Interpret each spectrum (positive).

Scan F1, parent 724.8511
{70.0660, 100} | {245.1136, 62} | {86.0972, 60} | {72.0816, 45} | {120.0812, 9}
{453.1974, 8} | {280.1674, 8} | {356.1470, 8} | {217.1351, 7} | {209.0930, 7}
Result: Low-mass fragments fit 120.0812 C8H10N+, 86.0972 C5H12N+, 72.0816 C4H10N+, 70.0660 C4H8N+. Often a marker: 86.0972 (leucine or isoleucine immonium), 70.0660 (proline immonium); isomers are possible. No confident formula. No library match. Retention 9.2 min.

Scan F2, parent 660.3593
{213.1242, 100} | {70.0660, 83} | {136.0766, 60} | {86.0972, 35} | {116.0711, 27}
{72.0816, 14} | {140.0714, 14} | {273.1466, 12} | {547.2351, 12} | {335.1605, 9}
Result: Low-mass fragments fit 140.0714 C7H10NO2+, 136.0766 C8H10NO+, 116.0711 C5H10NO2+, 86.0972 C5H12N+, 72.0816 C4H10N+, 70.0660 C4H8N+. Often a marker: 136.0766 (tyrosine immonium), 86.0972 (leucine or isoleucine immonium), 70.0660 (proline immonium); isomers are possible. No confident formula. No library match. Retention 9.2 min.

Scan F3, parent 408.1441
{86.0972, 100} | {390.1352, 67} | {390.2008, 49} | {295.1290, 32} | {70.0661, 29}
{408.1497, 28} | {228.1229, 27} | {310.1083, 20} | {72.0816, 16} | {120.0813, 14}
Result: Losses from the precursor: H2O to 390.1352. Low-mass fragments fit 120.0813 C8H10N+, 86.0972 C5H12N+, 72.0816 C4H10N+. Often a marker: 86.0972 (leucine or isoleucine immonium); isomers are possible. No confident formula. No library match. Retention 9.2 min.

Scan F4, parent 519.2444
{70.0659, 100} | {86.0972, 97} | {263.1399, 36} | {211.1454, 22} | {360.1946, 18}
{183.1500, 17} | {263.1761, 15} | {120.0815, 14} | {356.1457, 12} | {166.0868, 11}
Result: Likely formula C25H34N4O8 ([M+H]+, ion C25H35N4O8+). Retention 9.2 min.
Peak assignments: 70.0659 C4H8N+; 86.0972 C5H12N+; 120.0815 C8H10N+; 166.0868 C9H12NO2+; 183.1500 C10H19N2O+; 211.1454 C11H19N2O2+; 263.1399 C14H19N2O3+; 263.1761 C15H23N2O2+; 356.1457 C15H22N3O7+

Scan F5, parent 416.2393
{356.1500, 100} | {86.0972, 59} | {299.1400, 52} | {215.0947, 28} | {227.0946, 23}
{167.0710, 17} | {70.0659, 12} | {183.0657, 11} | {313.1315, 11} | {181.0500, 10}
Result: Low-mass fragments fit 86.0972 C5H12N+, 70.0659 C4H8N+. Often a marker: 86.0972 (leucine or isoleucine immonium); isomers are possible. No confident formula. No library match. Retention 9.2 min.

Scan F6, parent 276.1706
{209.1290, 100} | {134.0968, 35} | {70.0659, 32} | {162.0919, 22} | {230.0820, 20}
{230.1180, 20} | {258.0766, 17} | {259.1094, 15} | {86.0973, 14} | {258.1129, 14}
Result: Low-mass fragments fit 134.0968 C9H12N+, 86.0973 C5H12N+, 70.0659 C4H8N+. Often a marker: 70.0659 (proline immonium); isomers are possible. Candidate ion formulas, none certain: C15H22N3O2+ 0.40. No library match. Retention 9.2 min.

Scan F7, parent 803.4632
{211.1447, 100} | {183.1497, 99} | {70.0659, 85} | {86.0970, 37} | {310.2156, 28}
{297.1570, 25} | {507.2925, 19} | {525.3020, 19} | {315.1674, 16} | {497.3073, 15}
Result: Ion formula probably C39H63N8O10+. Retention 9.2 min.
Peak assignments: 70.0659 C4H8N+; 86.0970 C5H12N+; 183.1497 C10H19N2O+; 211.1447 C11H19N2O2+; 297.1570 C13H21N4O4+; 525.3020 C19H41N8O9+

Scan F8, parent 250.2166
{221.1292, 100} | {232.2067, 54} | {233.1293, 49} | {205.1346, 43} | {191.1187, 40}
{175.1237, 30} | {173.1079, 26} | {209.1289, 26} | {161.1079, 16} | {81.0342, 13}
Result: Ion formula probably C16H28NO+. Some main peaks are unassigned, so the spectrum may be mixed. Retention 9.2 min.

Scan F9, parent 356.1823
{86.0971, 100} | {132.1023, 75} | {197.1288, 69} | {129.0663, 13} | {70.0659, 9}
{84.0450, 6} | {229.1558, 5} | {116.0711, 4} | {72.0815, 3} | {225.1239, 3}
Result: Low-mass fragments fit 132.1023 C6H14NO2+, 129.0663 C5H9N2O2+, 86.0971 C5H12N+, 84.0450 C4H6NO+, 70.0659 C4H8N+. Often a marker: 86.0971 (leucine or isoleucine immonium); isomers are possible. No confident formula. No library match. Retention 9.2 min.

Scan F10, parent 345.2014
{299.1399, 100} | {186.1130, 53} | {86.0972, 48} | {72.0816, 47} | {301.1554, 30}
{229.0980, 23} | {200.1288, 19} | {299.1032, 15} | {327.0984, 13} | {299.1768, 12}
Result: Likely formula C16H28N2O6 ([M+H]+, ion C16H29N2O6+). Likely class: Carboxylic acids and derivatives. A better scan would help confirm this. Retention 9.2 min.
Peak assignments: 72.0816 C4H10N+; 86.0972 C5H12N+; 186.1130 C9H16NO3+; 200.1288 C10H18NO3+; 229.0980 C13H13N2O2+

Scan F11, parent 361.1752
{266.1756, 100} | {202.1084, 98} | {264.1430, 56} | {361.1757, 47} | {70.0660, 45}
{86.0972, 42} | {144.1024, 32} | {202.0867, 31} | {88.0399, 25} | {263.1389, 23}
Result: Likely formula C19H24N2O5 ([M+H]+, ion C19H25N2O5+). Retention 9.2 min.
Peak assignments: 70.0660 C4H8N+; 86.0972 C5H12N+; 88.0399 C3H6NO2+; 144.1024 C7H14NO2+; 202.0867 C12H12NO2+; 202.1084 C9H16NO4+; 361.1757 C19H25N2O5+ (precursor)

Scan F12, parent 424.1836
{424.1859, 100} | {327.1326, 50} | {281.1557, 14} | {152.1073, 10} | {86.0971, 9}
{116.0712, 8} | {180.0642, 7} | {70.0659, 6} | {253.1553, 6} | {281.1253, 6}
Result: Likely formula C21H27N3O5 ([M+Na]+, ion C21H27N3NaO5+). Another ion of the same compound would help confirm this. Retention 9.2 min.
Peak assignments: 70.0659 C4H8N+; 86.0971 C5H12N+; 116.0712 C5H10NO2+; 152.1073 C9H14NO+; 180.0642 C7H11NNaO3+; 253.1553 C13H21N2O3+; 281.1557 C19H21O2+; 327.1326 C16H20N2NaO4+; 424.1859 C21H27N3NaO5+ (precursor)

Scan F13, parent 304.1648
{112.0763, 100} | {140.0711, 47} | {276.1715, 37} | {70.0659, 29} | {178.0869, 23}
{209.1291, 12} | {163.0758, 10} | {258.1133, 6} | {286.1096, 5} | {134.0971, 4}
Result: Ion formula probably C16H22N3O3+. Retention 9.2 min.
Peak assignments: 70.0659 C4H8N+; 112.0763 C6H10NO+; 140.0711 C7H10NO2+; 163.0758 C10H11O2+; 178.0869 C10H12NO2+; 209.1291 C11H17N2O2+; 258.1133 C15H16NO3+; 276.1715 C15H22N3O2+
Candidates for C16H21N3O3 [M+H]+, with the chance of each: 0.17 CC(=O)N1CCCC1C(=O)NC(Cc1ccccc1)C(N)=O; 0.83 something else

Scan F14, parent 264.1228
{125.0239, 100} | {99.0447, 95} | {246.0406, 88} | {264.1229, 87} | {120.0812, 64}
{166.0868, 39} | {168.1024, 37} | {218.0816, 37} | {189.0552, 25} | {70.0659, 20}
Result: Tentatively 2-(4-oxopentanoylamino)-3-phenylpropanoic acid, CC(=O)CCC(=O)NC(Cc1ccccc1)C(=O)O or a related isomer (C14H17NO4, [M+H]+). Likely class: Carboxylic acids and derivatives. Retention 9.2 min.
Peak assignments: 70.0659 C4H8N+; 99.0447 C5H7O2+; 120.0812 C8H10N+; 125.0239 C6H5O3+; 166.0868 C9H12NO2+; 168.1024 C9H14NO2+; 189.0552 C11H9O3+; 218.0816 C12H12NO3+; 264.1229 C14H18NO4+ (precursor)
Candidates for C14H17NO4 [M+H]+, with the chance of each: 0.29 2-(4-oxopentanoylamino)-3-phenylpropanoic acid, CC(=O)CCC(=O)NC(Cc1ccccc1)C(=O)O; 0.71 something else

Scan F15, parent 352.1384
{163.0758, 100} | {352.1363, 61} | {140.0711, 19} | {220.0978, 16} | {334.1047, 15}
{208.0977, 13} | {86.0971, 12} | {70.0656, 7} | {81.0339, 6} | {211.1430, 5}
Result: Losses from the precursor: C5H8O4 to 220.0978. Low-mass fragments fit 140.0711 C7H10NO2+, 86.0971 C5H12N+, 81.0339 C5H5O+, 70.0656 C4H8N+. No confident formula. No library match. Retention 9.2 min.

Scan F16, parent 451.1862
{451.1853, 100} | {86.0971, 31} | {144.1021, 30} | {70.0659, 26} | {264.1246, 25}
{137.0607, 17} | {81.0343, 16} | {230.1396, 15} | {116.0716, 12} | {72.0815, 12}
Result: Low-mass fragments fit 144.1021 C7H14NO2+, 137.0607 C8H9O2+, 116.0716 C5H10NO2+, 86.0971 C5H12N+, 81.0343 C5H5O+, 72.0815 C4H10N+, 70.0659 C4H8N+. Often a marker: 86.0971 (leucine or isoleucine immonium), 70.0659 (proline immonium); isomers are possible. No confident formula. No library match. Retention 9.2 min.

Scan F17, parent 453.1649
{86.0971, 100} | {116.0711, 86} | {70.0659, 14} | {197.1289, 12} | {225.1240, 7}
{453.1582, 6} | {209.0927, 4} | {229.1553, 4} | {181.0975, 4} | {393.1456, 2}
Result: Candidate ion formulas, none certain: C24H25N2O7+ 0.81; C16H29N4O9S+ 0.09. The first would be C24H24N2O7 as [M+H]+. Under C24H25N2O7+: fragments: 225.1240 C11H17N2O3+, 209.0927 C10H13N2O3+, 197.1289 C10H17N2O2+, 116.0711 C5H10NO2+, 86.0971 C5H12N+, 70.0659 C4H8N+. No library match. Retention 9.2 min.

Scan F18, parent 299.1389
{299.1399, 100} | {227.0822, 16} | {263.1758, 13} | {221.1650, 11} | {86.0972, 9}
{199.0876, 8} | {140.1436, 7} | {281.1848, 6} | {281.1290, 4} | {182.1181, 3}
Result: The ion is C17H19N2O3+. Another ion of the same compound would help confirm this. Retention 9.2 min.

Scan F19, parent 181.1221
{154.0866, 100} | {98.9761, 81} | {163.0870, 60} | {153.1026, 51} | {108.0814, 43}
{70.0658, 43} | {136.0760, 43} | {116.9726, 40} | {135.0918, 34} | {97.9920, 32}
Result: Low-mass fragments fit 153.1026 C8H13N2O+, 136.0760 C8H10NO+, 135.0918 C8H11N2+, 108.0814 C7H10N+. Often a marker: 136.0760 (tyrosine immonium); isomers are possible. No confident formula. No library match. Retention 9.2 min.

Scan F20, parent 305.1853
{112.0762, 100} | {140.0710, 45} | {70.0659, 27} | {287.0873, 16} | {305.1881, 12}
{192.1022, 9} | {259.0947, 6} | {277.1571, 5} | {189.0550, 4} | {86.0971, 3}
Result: Ion formula probably C17H25N2O3+. Another ion of the same compound would help confirm this. Retention 9.2 min.
Peak assignments: 70.0659 C4H8N+; 112.0762 C6H10NO+; 140.0710 C7H10NO2+; 192.1022 C11H14NO2+; 305.1881 C17H25N2O3+ (precursor)

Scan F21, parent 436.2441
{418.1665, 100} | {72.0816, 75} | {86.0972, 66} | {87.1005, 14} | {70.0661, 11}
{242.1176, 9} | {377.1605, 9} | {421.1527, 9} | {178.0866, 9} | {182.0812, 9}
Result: Low-mass fragments fit 86.0972 C5H12N+, 72.0816 C4H10N+. Often a marker: 86.0972 (leucine or isoleucine immonium); isomers are possible. No confident formula. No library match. Retention 9.2 min.

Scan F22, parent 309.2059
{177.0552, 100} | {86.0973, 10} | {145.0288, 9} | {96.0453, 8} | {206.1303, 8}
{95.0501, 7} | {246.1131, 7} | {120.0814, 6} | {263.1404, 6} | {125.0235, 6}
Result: Low-mass fragments fit 125.0235 C6H5O3+, 120.0814 C8H10N+, 96.0453 C5H6NO+, 95.0501 C6H7O+, 86.0973 C5H12N+. No confident formula. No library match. Retention 9.2 min.

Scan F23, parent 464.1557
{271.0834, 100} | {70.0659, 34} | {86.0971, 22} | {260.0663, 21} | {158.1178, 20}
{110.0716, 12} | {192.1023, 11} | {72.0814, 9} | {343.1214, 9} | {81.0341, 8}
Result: Low-mass fragments fit 110.0716 C5H8N3+, 86.0971 C5H12N+, 81.0341 C5H5O+, 72.0814 C4H10N+, 70.0659 C4H8N+. Often a marker: 86.0971 (leucine or isoleucine immonium), 70.0659 (proline immonium); isomers are possible. No confident formula. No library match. Retention 9.2 min.

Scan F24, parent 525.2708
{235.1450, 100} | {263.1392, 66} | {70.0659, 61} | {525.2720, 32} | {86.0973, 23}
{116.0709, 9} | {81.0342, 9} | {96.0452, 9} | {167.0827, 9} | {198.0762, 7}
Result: Ion formula probably C28H37N4O6+. Likely class: Carboxylic acids and derivatives. Retention 9.2 min.
Peak assignments: 70.0659 C4H8N+; 81.0342 C5H5O+; 86.0973 C5H12N+; 96.0452 C5H6NO+; 116.0709 C5H10NO2+; 167.0827 C8H11N2O2+; 198.0762 C9H12NO4+; 235.1450 C13H19N2O2+; 263.1392 C14H19N2O3+; 525.2720 C28H37N4O6+ (precursor)

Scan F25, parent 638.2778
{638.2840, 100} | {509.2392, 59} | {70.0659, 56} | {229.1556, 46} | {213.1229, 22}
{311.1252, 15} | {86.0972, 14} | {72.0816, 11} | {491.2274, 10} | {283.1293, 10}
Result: Likely formula C30H41N5O9 ([M+Na]+, ion C30H41N5NaO9+). Another ion of the same compound would help confirm this. Retention 9.2 min.
Peak assignments: 70.0659 C4H8N+; 72.0816 C4H10N+; 86.0972 C5H12N+; 229.1556 C11H21N2O3+; 283.1293 C13H19N2O5+; 311.1252 C14H19N2O6+; 509.2392 C25H34N4NaO6+; 638.2840 C30H41N5NaO9+ (precursor)

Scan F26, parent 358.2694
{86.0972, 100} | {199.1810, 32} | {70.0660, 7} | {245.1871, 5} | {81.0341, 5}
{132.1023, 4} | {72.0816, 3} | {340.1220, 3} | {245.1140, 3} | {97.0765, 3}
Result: Likely formula C18H35N3O4 ([M+H]+, ion C18H36N3O4+). Retention 9.2 min.
Peak assignments: 70.0660 C4H8N+; 81.0341 C5H5O+; 86.0972 C5H12N+; 132.1023 C6H14NO2+; 199.1810 C11H23N2O+; 245.1871 C12H25N2O3+
Candidates for C18H35N3O4 [M+H]+, with the chance of each: 0.15 Leu-leu-leu, CC(C)CC(N)C(=O)NC(CC(C)C)C(=O)NC(CC(C)C)C(=O)O; 0.04 Ile-Ile-Ile, CCC(C)C(N)C(=O)NC(C(=O)NC(C(=O)O)C(C)CC)C(C)CC; 0.81 something else

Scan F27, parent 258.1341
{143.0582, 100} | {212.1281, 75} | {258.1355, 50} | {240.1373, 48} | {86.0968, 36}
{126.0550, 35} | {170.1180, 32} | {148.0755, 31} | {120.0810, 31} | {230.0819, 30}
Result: Likely formula C12H19NO5 ([M+H]+, ion C12H20NO5+). Retention 9.2 min.
Peak assignments: 86.0968 C5H12N+; 120.0810 C8H10N+; 126.0550 C6H8NO2+; 148.0755 C9H10NO+; 170.1180 C9H16NO2+; 212.1281 C11H18NO3+; 258.1355 C12H20NO5+ (precursor)

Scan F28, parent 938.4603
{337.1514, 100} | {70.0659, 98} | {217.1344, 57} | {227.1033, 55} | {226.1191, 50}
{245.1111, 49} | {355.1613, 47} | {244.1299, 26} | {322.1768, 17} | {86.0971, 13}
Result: Low-mass fragments fit 86.0971 C5H12N+, 70.0659 C4H8N+. Often a marker: 70.0659 (proline immonium); isomers are possible. No confident formula. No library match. Retention 9.2 min.

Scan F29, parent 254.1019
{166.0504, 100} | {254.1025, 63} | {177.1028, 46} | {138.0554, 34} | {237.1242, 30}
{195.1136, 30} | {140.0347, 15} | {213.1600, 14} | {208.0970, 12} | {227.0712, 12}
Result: Likely formula C12H15NO5 ([M+H]+, ion C12H16NO5+). Retention 9.2 min.
Peak assignments: 138.0554 C7H8NO2+; 140.0347 C6H6NO3+; 166.0504 C8H8NO3+; 208.0970 C11H14NO3+; 254.1025 C12H16NO5+ (precursor)

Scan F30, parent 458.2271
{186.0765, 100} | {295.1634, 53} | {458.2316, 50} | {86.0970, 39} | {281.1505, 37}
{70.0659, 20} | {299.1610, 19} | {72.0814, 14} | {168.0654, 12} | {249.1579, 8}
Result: Ion formula probably C24H32N3O6+. A better scan would help confirm this. Retention 9.2 min.
Peak assignments: 70.0659 C4H8N+; 72.0814 C4H10N+; 86.0970 C5H12N+; 168.0654 C8H10NO3+; 186.0765 C8H12NO4+; 281.1505 C14H21N2O4+; 299.1610 C14H23N2O5+; 458.2316 C24H32N3O6+ (precursor)

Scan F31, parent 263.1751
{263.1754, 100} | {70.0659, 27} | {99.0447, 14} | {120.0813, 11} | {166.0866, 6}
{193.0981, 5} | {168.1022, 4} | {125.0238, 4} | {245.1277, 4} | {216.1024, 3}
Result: Likely formula C15H22N2O2 ([M+H]+, ion C15H23N2O2+). Retention 9.2 min.
Peak assignments: 70.0659 C4H8N+; 99.0447 C5H7O2+; 120.0813 C8H10N+; 166.0866 C9H12NO2+; 168.1022 C9H14NO2+; 193.0981 C10H13N2O2+; 263.1754 C15H23N2O2+ (precursor)

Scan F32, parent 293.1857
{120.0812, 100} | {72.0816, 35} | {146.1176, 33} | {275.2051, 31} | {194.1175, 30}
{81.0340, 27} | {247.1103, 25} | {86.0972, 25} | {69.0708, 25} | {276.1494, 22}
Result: Low-mass fragments fit 120.0812 C8H10N+, 86.0972 C5H12N+, 81.0340 C5H5O+, 72.0816 C4H10N+, 69.0708 C5H9+. Often a marker: 120.0812 (phenylalanine immonium), 86.0972 (leucine or isoleucine immonium); isomers are possible. No confident formula. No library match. Retention 9.2 min.

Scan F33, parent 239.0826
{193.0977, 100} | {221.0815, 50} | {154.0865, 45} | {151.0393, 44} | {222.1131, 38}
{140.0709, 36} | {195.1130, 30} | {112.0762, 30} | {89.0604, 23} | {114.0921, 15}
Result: No confident formula. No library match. Retention 9.2 min.

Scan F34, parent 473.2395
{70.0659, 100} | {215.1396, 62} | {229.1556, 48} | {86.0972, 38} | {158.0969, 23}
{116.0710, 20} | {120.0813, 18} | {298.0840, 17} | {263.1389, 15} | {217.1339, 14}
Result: Ion formula probably C24H33N4O6+. Another ion of the same compound would help confirm this. Retention 9.2 min.
Peak assignments: 70.0659 C4H8N+; 86.0972 C5H12N+; 116.0710 C5H10NO2+; 120.0813 C8H10N+; 158.0969 C11H12N+; 215.1396 C10H19N2O3+; 217.1339 C13H17N2O+; 229.1556 C11H21N2O3+; 298.0840 C15H12N3O4+

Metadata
Source given for the study: cereal vinegar sediment (food)
Mass spectrometer: Q Exactive HF-X
Sample metadata: extract: 80% methanol; method: positive mode, HSS T3, Q Exactive HF-X; material: cereal vinegar sediment
Dataset: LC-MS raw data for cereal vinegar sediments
